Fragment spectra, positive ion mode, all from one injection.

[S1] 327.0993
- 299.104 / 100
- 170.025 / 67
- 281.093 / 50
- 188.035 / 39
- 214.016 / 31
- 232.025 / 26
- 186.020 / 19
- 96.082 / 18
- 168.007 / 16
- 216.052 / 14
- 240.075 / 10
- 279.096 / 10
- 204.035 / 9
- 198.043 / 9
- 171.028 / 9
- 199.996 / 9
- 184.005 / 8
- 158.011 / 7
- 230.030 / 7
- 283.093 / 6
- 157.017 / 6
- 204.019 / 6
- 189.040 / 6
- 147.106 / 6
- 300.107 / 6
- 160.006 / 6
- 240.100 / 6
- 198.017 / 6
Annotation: Precursor loses CO to 299.104, CH2O2 to 281.093. No formula scored well. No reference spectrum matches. RT 2.9 min.

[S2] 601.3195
- 302.135 / 100 "C12H20N3O6+"
- 389.168 / 31 "C15H25N4O8+"
- 169.097 / 26 "C8H13N2O2+"
- 185.166 / 21 "C10H21N2O+"
- 185.093 / 19 "C8H13N2O3+"
- 303.137 / 16
- 213.160 / 13 "C11H21N2O2+"
- 157.097 / 13 "C7H13N2O2+"
- 141.103 / 11 "C7H13N2O+"
- 205.083 / 9
- 256.129 / 7 "C11H18N3O4+"
- 300.190 / 6 "C14H26N3O4+"
- 201.123 / 6 "C9H17N2O3+"
- 371.156 / 6 "C15H23N4O7+"
- 170.099 / 4
- 390.171 / 4
- 601.319 / 4 "C26H45N6O10+ (precursor)"
- 238.119 / 3
- 304.135 / 3
- 284.125 / 3
Annotation: C26H45N6O10+; most likely C26H44N6O10 as [M+H]+. No structure assigned. Likely class: Polypeptides. RT 3.0 min.

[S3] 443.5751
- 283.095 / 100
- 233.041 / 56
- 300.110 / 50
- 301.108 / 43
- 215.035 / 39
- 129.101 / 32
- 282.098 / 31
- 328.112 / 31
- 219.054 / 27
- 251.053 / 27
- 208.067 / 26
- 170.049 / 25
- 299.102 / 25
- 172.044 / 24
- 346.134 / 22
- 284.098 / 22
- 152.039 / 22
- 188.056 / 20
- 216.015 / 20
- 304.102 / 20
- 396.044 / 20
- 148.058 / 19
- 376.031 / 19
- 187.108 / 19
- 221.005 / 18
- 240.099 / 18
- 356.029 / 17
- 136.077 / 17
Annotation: No formula scored well. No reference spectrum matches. RT 3.0 min.

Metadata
Organism or sample type: Homo sapiens
Mass spectrometer: maXis
Study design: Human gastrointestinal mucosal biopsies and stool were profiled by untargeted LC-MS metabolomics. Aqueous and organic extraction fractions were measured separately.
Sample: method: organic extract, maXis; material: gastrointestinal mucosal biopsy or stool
Project: Human dataset
Accession: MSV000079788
